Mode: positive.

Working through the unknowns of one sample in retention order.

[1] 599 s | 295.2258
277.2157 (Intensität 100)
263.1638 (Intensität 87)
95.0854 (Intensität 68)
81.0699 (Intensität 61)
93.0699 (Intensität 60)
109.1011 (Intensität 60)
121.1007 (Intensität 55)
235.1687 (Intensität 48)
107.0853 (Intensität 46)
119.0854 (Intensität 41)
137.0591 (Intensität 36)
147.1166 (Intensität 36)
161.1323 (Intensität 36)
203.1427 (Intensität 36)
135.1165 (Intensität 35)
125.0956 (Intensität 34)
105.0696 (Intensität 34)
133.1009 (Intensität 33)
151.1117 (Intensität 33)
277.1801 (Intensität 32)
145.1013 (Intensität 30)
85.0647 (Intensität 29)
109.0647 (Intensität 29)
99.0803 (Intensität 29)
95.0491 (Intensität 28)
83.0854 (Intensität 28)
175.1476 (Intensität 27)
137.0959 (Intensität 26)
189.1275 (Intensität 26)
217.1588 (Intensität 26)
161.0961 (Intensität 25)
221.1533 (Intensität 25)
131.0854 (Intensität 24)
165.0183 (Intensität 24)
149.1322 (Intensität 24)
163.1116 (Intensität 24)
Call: By mass alone: 163.1116 C11H15O+, 161.1323 C12H17+, 151.1117 C10H15O+, 149.1322 C11H17+, 147.1166 C11H15+, 137.0959 C9H13O+, 135.1165 C10H15+, 125.0956 C8H13O+, 119.0854 C9H11+, 109.1011 C8H13+, 109.0647 C7H9O+, 107.0853 C8H11+, 105.0696 C8H9+, 99.0803 C6H11O+, 95.0854 C7H11+, 95.0491 C6H7O+, 93.0699 C7H9+, 85.0647 C5H9O+, 83.0854 C6H11+, 81.0699 C6H9+. No confident formula. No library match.

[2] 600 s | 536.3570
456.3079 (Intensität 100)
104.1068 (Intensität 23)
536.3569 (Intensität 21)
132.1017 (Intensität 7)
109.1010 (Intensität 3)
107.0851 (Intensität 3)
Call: By mass alone: 132.1017 C6H14NO2+, 104.1068 C5H14NO+. No confident formula. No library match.

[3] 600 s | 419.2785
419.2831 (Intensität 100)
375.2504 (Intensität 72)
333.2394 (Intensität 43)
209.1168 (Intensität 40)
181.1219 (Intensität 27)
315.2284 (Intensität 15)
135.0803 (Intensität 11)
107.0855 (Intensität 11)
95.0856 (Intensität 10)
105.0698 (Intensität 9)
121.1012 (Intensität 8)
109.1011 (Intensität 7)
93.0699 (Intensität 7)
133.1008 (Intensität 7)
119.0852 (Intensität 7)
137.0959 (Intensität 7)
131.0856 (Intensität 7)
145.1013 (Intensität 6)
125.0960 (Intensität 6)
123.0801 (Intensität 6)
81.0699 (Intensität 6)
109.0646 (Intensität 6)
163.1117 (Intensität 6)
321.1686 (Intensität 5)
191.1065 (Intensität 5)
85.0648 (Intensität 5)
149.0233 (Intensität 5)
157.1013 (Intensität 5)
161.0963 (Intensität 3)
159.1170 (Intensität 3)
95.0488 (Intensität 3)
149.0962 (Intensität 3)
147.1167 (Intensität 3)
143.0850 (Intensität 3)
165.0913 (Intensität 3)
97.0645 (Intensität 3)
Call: By mass alone: 163.1117 C11H15O+, 157.1013 C12H13+, 137.0959 C9H13O+, 131.0856 C10H11+, 125.0960 C8H13O+, 123.0801 C8H11O+, 119.0852 C9H11+, 109.1011 C8H13+, 109.0646 C7H9O+, 107.0855 C8H11+, 105.0698 C8H9+, 95.0856 C7H11+, 93.0699 C7H9+, 85.0648 C5H9O+, 81.0699 C6H9+. No confident formula. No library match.
